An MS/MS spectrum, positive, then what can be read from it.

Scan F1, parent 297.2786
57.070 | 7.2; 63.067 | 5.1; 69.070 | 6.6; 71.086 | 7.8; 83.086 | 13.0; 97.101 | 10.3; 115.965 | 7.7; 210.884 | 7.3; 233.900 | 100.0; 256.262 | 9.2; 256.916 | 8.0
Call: By mass alone: 97.101 C7H13+, 83.086 C6H11+, 71.086 C5H11+, 69.070 C5H9+, 57.070 C4H9+. No formula scored well. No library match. RT = 8.0 min

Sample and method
Source: Mus musculus
Acquired on: Q Exactive
Study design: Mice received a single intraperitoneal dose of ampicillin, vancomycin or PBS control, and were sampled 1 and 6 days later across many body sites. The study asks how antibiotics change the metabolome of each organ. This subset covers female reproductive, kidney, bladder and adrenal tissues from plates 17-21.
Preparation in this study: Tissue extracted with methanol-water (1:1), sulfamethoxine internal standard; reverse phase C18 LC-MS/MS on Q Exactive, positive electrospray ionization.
Sample metadata: method: C18 reverse phase, positive ESI, Q Exactive; sex: female; extract: methanol-water (1:1)
Study: ABX 3D Mouse Plates 17-21
Tags: Antibiotics, mouse models
MassIVE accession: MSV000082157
